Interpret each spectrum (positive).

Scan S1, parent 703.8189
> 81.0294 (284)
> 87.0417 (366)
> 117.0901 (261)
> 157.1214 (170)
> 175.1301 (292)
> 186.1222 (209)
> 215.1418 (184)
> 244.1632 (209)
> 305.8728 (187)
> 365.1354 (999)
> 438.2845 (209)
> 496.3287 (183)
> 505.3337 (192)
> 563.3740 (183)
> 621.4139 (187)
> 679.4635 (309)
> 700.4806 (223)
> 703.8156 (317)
Fragments with one fitting formula: 157.1214 C9H17O2+, 117.0901 C6H13O2+. No confident formula. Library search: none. RT 10.5 min.

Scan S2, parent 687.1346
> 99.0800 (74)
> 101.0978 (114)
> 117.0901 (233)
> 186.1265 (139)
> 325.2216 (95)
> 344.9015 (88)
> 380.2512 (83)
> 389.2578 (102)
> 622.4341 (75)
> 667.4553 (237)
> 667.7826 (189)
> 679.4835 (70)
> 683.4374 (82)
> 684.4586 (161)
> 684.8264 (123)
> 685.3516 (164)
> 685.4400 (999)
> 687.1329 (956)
Fragments with one fitting formula: 117.0901 C6H13O2+, 99.0800 C6H11O+. No confident formula. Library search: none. RT 10.1 min.

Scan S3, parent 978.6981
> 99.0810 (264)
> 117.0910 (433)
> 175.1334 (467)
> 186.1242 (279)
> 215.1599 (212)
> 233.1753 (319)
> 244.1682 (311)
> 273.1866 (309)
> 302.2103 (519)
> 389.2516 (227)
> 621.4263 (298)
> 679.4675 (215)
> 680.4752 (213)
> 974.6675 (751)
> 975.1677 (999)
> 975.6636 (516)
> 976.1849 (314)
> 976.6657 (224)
Fragments with one fitting formula: 117.0910 C6H13O2+. No confident formula. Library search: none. RT 10.0 min.

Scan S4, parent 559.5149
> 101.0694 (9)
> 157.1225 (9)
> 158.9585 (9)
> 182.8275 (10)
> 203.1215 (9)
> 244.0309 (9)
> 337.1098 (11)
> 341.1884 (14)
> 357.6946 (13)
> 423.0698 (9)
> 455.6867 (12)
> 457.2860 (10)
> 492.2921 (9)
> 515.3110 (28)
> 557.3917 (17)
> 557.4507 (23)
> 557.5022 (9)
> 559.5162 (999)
Ion formula probably C34H68N2NaO2+. Another ion of the same compound would help confirm this. RT 10.4 min.

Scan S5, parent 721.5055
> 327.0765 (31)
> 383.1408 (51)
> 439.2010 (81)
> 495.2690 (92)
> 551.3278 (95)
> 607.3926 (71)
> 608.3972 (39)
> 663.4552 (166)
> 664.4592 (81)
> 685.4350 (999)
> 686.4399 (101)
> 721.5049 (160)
Ion formula probably C44H70N2O4P+. Another ion of the same compound would help confirm this. Some main peaks are unassigned, so the spectrum may be mixed. RT 10.3 min.

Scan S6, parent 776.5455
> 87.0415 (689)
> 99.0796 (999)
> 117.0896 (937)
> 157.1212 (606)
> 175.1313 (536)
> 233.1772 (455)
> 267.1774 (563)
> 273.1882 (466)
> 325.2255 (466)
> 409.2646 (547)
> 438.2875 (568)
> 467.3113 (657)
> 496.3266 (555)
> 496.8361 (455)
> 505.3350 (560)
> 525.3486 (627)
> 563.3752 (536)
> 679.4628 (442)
Fragments with one fitting formula: 157.1212 C9H17O2+, 99.0796 C6H11O+. No confident formula. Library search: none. RT 9.9 min.

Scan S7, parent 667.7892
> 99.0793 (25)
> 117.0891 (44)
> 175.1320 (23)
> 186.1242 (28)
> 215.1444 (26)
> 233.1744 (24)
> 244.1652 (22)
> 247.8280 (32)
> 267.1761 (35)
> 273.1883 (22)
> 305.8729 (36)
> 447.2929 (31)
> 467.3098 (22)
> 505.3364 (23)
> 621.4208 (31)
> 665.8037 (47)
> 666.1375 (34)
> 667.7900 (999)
Likely inorganic or metal-containing ion. A better scan would help confirm this. Estimated probability 0.78. RT 10.0 min.

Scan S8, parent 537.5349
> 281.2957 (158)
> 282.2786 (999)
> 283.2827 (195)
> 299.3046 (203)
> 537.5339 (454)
[M+H]+ of C34H68N2O2; a weak lead is N-[2-(hexadecanoylamino)ethyl]hexadecanamide, CCCCCCCCCCCCCCCC(=O)NCCNC(=O)CCCCCCCCCCCCCCC or something close to it. Class: Fatty Acyls. Estimated probability 0.68. RT 10.5 min.
Chance of each structure for C34H68N2O2 [M+H]+: N-[2-(hexadecanoylamino)ethyl]hexadecanamide, CCCCCCCCCCCCCCCC(=O)NCCNC(=O)CCCCCCCCCCCCCCC: 0.68 | none of these: 0.32
Assigned peaks: m/z 282.2786 C18H36NO+ | m/z 299.3046 C18H39N2O+ | m/z 537.5339 precursor

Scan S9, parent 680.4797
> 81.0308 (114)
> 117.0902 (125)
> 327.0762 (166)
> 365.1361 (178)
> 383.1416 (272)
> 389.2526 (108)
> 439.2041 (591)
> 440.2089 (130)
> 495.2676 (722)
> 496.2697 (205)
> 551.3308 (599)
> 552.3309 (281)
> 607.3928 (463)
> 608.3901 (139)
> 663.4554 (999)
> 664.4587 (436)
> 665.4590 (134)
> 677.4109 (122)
Ion formula probably C42H67NO4P+. A better scan would help confirm this. RT 10.3 min.

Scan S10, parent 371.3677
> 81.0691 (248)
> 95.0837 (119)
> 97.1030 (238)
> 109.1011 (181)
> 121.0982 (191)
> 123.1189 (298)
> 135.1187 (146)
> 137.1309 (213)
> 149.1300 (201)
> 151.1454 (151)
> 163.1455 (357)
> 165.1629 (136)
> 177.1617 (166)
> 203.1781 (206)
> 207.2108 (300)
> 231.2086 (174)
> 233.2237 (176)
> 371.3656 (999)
Ion formula probably C27H47+. RT 9.8 min.

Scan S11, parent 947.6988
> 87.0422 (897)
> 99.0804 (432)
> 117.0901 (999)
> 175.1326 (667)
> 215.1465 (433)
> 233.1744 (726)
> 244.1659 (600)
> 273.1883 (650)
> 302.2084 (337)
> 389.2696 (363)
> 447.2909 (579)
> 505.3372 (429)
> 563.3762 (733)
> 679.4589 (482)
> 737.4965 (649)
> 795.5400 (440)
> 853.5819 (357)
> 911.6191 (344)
Fragments with one fitting formula: 117.0901 C6H13O2+, 99.0804 C6H11O+. No confident formula. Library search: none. RT 9.9 min.

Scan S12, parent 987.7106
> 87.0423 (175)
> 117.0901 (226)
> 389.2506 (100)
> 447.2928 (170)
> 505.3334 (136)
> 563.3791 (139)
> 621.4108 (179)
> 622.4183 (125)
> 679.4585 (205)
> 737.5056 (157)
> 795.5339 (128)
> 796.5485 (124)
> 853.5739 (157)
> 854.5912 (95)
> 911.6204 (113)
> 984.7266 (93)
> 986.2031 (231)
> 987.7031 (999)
Fragments with one fitting formula: 117.0901 C6H13O2+. No confident formula. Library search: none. RT 10.0 min.

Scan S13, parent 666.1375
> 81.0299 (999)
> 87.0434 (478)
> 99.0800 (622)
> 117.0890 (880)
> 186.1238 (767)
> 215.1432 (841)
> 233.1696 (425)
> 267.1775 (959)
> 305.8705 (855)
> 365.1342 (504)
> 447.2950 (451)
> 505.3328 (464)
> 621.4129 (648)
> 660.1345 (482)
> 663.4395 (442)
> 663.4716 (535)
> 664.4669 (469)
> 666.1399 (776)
Likely inorganic or metal-containing ion. A better scan would help confirm this. Estimated probability 0.72. RT 9.9 min.

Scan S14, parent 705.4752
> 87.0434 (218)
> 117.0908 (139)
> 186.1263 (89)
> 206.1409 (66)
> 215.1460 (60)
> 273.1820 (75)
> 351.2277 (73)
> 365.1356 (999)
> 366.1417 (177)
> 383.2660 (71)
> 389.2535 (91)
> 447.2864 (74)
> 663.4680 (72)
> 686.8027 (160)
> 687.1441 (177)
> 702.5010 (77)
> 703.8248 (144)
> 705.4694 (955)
Fragments with one fitting formula: 117.0908 C6H13O2+, 87.0434 C4H7O2+. No confident formula. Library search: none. RT 10.4 min.

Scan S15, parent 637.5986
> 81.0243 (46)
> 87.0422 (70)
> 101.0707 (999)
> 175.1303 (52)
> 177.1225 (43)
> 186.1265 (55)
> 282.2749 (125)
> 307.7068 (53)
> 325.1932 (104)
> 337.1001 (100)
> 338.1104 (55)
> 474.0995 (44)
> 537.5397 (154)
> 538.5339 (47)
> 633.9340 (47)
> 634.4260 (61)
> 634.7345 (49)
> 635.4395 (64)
Likely inorganic or metal-containing ion. A better scan would help confirm this. Estimated probability 0.78. RT 10.5 min.

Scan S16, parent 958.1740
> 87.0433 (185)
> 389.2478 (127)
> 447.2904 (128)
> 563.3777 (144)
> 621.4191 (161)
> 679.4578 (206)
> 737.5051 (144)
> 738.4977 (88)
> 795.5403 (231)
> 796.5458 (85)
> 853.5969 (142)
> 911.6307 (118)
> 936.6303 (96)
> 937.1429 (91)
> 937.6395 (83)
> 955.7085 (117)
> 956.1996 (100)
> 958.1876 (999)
Fragments with one fitting formula: 87.0433 C4H7O2+. No confident formula. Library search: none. RT 9.8 min.

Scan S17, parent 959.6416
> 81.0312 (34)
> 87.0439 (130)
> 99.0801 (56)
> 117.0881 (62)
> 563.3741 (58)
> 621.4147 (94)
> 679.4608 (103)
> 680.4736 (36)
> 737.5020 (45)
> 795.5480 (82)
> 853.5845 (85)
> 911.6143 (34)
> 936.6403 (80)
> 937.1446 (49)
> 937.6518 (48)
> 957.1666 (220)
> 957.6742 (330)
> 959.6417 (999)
Fragments with one fitting formula: 99.0801 C6H11O+, 87.0439 C4H7O2+. No confident formula. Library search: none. RT 9.9 min.

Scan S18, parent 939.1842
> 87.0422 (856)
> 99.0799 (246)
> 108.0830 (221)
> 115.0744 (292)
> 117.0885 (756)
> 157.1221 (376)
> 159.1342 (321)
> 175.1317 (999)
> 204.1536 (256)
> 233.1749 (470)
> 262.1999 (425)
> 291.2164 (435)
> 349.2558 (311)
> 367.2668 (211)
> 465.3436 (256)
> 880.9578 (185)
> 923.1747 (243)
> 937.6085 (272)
Fragments with one fitting formula: 115.0744 C6H11O2+, 99.0799 C6H11O+. No confident formula. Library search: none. RT 9.8 min.

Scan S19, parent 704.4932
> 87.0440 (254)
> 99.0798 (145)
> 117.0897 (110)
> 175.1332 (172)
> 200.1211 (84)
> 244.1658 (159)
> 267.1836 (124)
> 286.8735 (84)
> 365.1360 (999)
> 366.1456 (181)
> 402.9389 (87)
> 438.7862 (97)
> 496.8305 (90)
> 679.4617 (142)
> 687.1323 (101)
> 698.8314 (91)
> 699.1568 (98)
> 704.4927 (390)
Fragments with one fitting formula: 99.0798 C6H11O+, 87.0440 C4H7O2+. No confident formula. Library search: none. RT 10.5 min.

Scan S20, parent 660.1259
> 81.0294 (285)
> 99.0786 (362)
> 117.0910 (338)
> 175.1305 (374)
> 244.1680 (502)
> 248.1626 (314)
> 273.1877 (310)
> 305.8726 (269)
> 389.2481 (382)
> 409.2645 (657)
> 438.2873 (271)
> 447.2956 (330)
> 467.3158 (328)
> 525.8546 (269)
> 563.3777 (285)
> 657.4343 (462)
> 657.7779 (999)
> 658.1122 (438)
Fragments with one fitting formula: 117.0910 C6H13O2+. No confident formula. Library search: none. RT 10.0 min.

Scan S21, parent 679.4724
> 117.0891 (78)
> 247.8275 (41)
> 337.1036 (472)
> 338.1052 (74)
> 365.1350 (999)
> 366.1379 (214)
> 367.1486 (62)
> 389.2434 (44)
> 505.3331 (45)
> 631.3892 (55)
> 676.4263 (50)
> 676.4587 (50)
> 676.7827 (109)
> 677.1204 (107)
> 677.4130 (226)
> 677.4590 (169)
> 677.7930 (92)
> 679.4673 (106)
Ranked ion formulas (unconfirmed): C37H68NaO9+, score 0.11. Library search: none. RT 10.2 min.

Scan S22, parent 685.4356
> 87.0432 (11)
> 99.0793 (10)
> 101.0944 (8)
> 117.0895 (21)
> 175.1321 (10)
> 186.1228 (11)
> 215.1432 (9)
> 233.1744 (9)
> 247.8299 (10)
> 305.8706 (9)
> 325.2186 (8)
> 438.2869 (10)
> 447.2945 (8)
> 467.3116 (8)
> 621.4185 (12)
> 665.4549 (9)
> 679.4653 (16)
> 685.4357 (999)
Ion formula probably C42H63NaO4P+. Another ion of the same compound would help confirm this. RT 10.3 min.

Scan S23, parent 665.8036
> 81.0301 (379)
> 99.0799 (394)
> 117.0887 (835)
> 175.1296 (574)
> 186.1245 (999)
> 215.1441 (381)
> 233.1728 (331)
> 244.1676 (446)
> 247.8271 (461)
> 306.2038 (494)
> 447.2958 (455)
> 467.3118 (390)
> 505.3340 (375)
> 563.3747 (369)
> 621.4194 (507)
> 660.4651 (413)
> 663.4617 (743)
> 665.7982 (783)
Likely inorganic or metal-containing ion. A better scan would help confirm this. Estimated probability 0.71. RT 9.9 min.

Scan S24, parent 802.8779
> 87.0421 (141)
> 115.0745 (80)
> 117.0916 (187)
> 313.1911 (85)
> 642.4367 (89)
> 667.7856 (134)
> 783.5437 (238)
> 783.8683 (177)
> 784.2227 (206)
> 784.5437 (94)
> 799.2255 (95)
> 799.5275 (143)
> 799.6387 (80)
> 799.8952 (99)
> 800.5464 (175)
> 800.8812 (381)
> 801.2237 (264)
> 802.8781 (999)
Fragments with one fitting formula: 115.0745 C6H11O2+. No confident formula. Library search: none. RT 10.1 min.

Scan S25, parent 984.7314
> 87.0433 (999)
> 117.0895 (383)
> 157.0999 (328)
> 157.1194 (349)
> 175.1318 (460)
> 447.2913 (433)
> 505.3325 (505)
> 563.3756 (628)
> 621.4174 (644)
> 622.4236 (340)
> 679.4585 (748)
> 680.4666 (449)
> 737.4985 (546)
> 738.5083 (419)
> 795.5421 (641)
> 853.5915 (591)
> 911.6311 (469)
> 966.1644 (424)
Fragments with one fitting formula: 157.0999 C12H13+, 87.0433 C4H7O2+. No confident formula. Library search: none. RT 10.0 min.

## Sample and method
Organism or sample type: Homo sapiens
Mass spectrometer: maXis
Material: feces
Dataset: Danone fermentation study
